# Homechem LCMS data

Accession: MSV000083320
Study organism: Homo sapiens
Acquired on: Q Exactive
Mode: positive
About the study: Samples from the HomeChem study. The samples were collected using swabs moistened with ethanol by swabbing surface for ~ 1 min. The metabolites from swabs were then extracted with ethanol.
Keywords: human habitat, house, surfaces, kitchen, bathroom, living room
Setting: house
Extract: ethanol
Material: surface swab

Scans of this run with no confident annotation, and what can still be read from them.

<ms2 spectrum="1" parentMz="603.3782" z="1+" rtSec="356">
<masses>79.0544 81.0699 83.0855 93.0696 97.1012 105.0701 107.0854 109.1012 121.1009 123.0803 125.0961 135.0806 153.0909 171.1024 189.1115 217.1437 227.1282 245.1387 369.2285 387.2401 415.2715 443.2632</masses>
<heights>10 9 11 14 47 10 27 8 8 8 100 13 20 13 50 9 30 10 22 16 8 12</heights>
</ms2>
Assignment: By mass alone: 171.1024 C9H15O3+, 121.1009 C9H13+, 109.1012 C8H13+, 107.0854 C8H11+, 105.0701 C8H9+, 97.1012 C7H13+, 93.0696 C7H9+, 83.0855 C6H11+, 81.0699 C6H9+, 79.0544 C6H7+.

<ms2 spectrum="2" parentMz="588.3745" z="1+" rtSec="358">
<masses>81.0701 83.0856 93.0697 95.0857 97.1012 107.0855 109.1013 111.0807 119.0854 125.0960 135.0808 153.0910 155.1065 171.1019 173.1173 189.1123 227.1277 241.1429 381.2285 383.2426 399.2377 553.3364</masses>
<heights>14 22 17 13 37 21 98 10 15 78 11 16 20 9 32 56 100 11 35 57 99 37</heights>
<assignment>"C6H9+" "C6H11+" "C7H9+" "C7H11+" "C7H13+" "C8H11+" "C8H13+" "C7H11O+" "C9H11+" "" "" "C9H13O2+" "C9H15O2+" "C9H15O3+" "C9H17O3+" "C9H17O4+" "C12H19O4+" "C13H21O4+" "C21H33O6+" "C21H35O6+" "C21H35O7+" "C30H49O9+"</assignment>
</ms2>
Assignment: Best ion formula, uncertain: C30H54NO10+.

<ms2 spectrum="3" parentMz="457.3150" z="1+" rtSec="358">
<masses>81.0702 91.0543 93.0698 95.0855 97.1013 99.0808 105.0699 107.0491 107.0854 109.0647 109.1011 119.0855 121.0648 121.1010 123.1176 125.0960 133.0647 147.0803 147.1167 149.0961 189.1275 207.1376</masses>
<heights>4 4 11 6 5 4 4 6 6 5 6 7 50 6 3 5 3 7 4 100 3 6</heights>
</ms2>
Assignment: Tentative formulas, best first: C25H45O7+ (score 0.48, explains 97%). By mass alone: 149.0961 C10H13O+, 121.1010 C9H13+, 121.0648 C8H9O+, 119.0855 C9H11+, 109.1011 C8H13+, 107.0854 C8H11+, 107.0491 C7H7O+, 95.0855 C7H11+, 93.0698 C7H9+.

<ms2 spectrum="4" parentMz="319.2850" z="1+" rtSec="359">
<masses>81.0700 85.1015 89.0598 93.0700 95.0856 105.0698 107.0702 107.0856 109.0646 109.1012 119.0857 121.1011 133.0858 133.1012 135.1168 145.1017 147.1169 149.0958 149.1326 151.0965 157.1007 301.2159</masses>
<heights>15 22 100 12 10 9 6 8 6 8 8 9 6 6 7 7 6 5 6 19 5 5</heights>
<assignment>"C6H9+" "C6H13+" "" "C7H9+" "C7H11+" "C8H9+" "C4H11O3+" "C8H11+" "C7H9O+" "C8H13+" "C9H11+" "C9H13+" "" "C10H13+" "C10H15+" "" "C11H15+" "" "C11H17+" "C6H15O4+" "" ""</assignment>
</ms2>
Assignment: [M+H]+ of C18H38O4; probably Triethylene Glycol Monododecyl Ether, CCCCCCCCCCCCOCCOCCOCCO or a near isomer. Likely class: Organooxygen compounds.
Chance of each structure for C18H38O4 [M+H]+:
  36% Triethylene Glycol Monododecyl Ether, CCCCCCCCCCCCOCCOCCOCCO
  64% none of these

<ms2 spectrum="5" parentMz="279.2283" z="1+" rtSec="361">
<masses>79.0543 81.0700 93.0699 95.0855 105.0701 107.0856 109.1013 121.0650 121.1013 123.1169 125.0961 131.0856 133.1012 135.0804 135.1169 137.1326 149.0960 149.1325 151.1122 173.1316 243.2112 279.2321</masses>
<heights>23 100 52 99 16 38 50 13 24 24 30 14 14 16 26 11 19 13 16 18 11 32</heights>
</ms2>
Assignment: By mass alone: 79.0543 C6H7+.

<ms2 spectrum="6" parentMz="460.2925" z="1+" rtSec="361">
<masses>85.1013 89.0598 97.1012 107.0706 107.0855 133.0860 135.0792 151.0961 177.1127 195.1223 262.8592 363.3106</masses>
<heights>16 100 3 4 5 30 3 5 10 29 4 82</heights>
<assignment>"C6H13+" "C4H9O2+" "" "" "C8H11+" "C6H13O3+" "" "C6H15O4+" "C8H17O4+" "C8H19O5+" "" "C20H43O5+"</assignment>
</ms2>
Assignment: [M+NH4]+ of C20H42O8S; probably CCCCCCCCCCCCOCCOCCOCCOCCOS(=O)(=O)O or a near isomer. Likely class: Organic sulfuric acids and derivatives.
Chance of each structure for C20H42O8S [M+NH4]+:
  75% CCCCCCCCCCCCOCCOCCOCCOCCOS(=O)(=O)O
  25% none of these

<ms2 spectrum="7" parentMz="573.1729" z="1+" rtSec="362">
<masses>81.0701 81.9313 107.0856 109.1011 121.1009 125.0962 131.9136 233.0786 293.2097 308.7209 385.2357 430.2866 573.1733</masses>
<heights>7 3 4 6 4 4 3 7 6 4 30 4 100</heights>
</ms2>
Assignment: Best ion formula, uncertain: C30H30NaO10+. This ion alone may not settle the call.

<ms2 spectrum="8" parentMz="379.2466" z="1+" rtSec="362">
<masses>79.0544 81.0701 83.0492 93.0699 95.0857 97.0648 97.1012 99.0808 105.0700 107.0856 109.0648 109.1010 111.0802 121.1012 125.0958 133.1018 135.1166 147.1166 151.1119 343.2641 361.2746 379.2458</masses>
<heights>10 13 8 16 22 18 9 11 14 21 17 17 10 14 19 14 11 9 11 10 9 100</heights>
<assignment>"C6H7+" "C6H9+" "C5H7O+" "C7H9+" "C7H11+" "C6H9O+" "C7H13+" "C6H11O+" "C8H9+" "C8H11+" "C7H9O+" "C8H13+" "C7H11O+" "C9H13+" "" "C10H13+" "C10H15+" "C11H15+" "C10H15O+" "" "" "precursor"</assignment>
</ms2>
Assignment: Best ion formula, uncertain: C20H36NaO5+. This ion alone may not settle the call.
